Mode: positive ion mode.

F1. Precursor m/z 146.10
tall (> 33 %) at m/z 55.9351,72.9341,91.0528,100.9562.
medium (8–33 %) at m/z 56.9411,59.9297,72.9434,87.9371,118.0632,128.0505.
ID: Likely inorganic or metal-containing ion. Confidence 0.80. Retention time: 6.5 min.

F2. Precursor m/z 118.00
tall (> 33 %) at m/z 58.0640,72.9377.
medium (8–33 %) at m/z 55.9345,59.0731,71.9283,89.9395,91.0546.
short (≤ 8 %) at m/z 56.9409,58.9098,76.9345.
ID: Likely inorganic or metal-containing ion. Confidence 0.80. Retention time: 6.5 min.

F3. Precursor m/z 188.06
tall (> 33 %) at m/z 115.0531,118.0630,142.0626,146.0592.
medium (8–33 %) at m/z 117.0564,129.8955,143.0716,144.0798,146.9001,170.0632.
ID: Likely inorganic or metal-containing ion. This scan alone may not settle the call. Confidence 0.78. Retention time: 6.5 min.

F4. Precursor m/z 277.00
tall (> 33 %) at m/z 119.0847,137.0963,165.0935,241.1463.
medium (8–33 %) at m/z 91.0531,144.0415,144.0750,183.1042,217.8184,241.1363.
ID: Likely inorganic or metal-containing ion. This scan alone may not settle the call. Confidence 0.78. Retention time: 6.5 min.

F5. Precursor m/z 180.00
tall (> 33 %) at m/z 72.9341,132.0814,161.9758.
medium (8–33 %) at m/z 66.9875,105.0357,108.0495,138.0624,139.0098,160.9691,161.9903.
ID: Likely inorganic or metal-containing ion. This scan alone may not settle the call. Confidence 0.78. Retention time: 6.5 min.

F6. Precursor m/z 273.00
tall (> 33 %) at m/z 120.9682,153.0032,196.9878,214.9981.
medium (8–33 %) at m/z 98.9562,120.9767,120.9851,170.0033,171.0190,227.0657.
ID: No confident formula. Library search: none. Retention time: 6.5 min.

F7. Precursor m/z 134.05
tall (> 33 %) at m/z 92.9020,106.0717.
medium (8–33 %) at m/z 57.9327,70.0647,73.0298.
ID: Likely inorganic or metal-containing ion. This scan alone may not settle the call. Confidence 0.78. Retention time: 6.5 min.

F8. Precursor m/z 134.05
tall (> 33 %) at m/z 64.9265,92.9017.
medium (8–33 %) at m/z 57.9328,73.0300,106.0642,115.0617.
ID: Likely inorganic or metal-containing ion. Confidence 0.80. Retention time: 6.5 min.

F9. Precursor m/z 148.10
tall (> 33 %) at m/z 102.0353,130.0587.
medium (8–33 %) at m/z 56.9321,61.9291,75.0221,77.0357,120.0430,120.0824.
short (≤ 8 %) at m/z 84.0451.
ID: Likely inorganic or metal-containing ion. This scan alone may not settle the call. Confidence 0.78. Retention time: 6.5 min.

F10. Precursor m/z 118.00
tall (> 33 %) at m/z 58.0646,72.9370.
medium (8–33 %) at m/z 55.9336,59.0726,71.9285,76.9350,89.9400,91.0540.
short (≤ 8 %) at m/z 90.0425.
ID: Likely inorganic or metal-containing ion. Confidence 0.80. Retention time: 6.5 min.

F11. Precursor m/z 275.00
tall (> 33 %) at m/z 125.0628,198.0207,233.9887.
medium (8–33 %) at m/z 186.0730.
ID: Likely inorganic or metal-containing ion. This scan alone may not settle the call. Confidence 0.78. Retention time: 6.5 min.

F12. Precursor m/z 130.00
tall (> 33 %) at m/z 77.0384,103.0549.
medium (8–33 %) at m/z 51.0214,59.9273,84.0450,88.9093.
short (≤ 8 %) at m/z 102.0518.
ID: Likely inorganic or metal-containing ion. This scan alone may not settle the call. Confidence 0.78. Retention time: 6.5 min.

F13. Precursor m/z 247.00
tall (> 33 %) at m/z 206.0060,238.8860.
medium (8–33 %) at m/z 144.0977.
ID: Likely inorganic or metal-containing ion. This scan alone may not settle the call. Confidence 0.78. Retention time: 6.5 min.

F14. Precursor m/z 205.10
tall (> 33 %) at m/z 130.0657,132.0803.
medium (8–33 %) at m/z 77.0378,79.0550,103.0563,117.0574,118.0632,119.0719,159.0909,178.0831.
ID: No confident formula. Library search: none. Retention time: 6.5 min.

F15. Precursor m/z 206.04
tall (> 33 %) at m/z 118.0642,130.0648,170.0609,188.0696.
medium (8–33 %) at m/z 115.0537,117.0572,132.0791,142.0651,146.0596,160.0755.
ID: No confident formula. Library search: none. Retention time: 6.5 min.

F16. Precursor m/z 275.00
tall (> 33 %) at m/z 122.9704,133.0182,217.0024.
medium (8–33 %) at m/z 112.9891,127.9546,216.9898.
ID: Likely inorganic or metal-containing ion. This scan alone may not settle the call. Confidence 0.78. Retention time: 6.5 min.

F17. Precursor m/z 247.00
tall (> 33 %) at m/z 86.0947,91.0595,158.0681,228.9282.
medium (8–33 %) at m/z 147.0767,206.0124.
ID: Likely inorganic or metal-containing ion. This scan alone may not settle the call. Confidence 0.78. Retention time: 6.5 min.

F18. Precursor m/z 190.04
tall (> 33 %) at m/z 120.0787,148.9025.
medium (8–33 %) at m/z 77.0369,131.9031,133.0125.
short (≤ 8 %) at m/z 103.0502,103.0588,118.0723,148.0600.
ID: Likely inorganic or metal-containing ion. This scan alone may not settle the call. Confidence 0.78. Retention time: 6.5 min.

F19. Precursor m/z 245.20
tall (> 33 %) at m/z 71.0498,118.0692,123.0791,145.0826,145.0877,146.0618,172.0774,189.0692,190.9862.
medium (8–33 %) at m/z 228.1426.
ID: Likely inorganic or metal-containing ion. This scan alone may not settle the call. Confidence 0.78. Retention time: 6.5 min.

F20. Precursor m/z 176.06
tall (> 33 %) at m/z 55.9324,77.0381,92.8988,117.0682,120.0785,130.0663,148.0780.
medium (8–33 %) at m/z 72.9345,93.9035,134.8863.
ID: Likely inorganic or metal-containing ion. This scan alone may not settle the call. Confidence 0.78. Retention time: 6.5 min.

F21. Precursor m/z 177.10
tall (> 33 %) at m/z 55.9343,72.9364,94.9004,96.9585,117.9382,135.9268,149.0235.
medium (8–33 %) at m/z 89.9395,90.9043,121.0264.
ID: Likely inorganic or metal-containing ion. This scan alone may not settle the call. Confidence 0.78. Retention time: 6.5 min.

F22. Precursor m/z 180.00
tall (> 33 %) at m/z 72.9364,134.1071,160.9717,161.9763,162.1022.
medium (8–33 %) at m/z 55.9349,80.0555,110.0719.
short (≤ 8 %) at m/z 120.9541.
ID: Likely inorganic or metal-containing ion. This scan alone may not settle the call. Confidence 0.78. Retention time: 6.5 min.

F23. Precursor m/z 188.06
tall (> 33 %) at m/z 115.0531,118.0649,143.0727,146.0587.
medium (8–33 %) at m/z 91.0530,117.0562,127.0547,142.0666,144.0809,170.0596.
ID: Likely inorganic or metal-containing ion. This scan alone may not settle the call. Confidence 0.78. Retention time: 6.5 min.

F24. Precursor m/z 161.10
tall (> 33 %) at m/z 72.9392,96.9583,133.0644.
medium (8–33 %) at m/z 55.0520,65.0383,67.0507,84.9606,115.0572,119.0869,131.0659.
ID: Likely inorganic or metal-containing ion. This scan alone may not settle the call. Confidence 0.78. Retention time: 6.5 min.

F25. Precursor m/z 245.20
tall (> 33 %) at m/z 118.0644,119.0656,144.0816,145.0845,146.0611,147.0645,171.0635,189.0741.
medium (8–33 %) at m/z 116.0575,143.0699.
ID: Likely inorganic or metal-containing ion. This scan alone may not settle the call. Confidence 0.78. Retention time: 6.5 min.

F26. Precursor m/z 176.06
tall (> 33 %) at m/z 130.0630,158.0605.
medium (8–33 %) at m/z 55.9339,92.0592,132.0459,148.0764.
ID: Likely inorganic or metal-containing ion. This scan alone may not settle the call. Confidence 0.78. Retention time: 6.5 min.

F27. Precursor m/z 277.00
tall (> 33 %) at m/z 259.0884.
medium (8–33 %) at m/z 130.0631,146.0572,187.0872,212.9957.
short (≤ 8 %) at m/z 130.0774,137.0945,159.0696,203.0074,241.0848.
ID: Likely inorganic or metal-containing ion. This scan alone may not settle the call. Confidence 0.78. Retention time: 6.5 min.

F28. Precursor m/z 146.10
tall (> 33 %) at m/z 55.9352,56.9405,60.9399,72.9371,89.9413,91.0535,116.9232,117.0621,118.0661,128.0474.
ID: Likely inorganic or metal-containing ion. This scan alone may not settle the call. Confidence 0.78. Retention time: 6.5 min.

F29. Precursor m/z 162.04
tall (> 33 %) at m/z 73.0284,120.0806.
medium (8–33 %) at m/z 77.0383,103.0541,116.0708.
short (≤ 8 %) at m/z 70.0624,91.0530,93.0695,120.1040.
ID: Low-mass fragments fit 73.0284 C3H5O2+. No confident formula. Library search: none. Retention time: 6.5 min.

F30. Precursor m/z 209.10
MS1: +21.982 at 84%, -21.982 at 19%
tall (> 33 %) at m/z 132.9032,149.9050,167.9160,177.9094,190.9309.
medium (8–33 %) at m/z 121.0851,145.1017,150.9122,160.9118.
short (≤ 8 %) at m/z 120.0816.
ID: Likely inorganic or metal-containing ion. Confidence 0.80. Retention time: 6.5 min.

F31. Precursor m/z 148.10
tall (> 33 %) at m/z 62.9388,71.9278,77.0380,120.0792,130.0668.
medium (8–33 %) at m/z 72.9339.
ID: Likely inorganic or metal-containing ion. This scan alone may not settle the call. Confidence 0.78. Retention time: 6.5 min.

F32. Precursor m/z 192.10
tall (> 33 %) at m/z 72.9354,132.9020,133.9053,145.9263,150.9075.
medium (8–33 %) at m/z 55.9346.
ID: Likely inorganic or metal-containing ion. Confidence 0.80. Retention time: 6.5 min.

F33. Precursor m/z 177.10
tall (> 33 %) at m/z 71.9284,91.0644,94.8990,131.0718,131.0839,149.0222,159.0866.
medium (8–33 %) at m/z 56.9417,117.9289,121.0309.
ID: Likely inorganic or metal-containing ion. This scan alone may not settle the call. Confidence 0.78. Retention time: 6.5 min.

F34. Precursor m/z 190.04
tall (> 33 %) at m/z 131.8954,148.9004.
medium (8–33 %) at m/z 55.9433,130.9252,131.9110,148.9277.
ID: Likely inorganic or metal-containing ion. Confidence 0.80. Retention time: 6.5 min.

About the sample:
Organism or sample type: Mus musculus
Acquired on: ABI Sciex 5600 TripleTOF
Run details: treatment: none (chow diet); material: serum; genotype: Ahr heterozygous (Ahr+/-); chromatography: Reversed phase; ACQUITY UPLC BEH C18 (100 x 2.1mm,1.7um)
Title: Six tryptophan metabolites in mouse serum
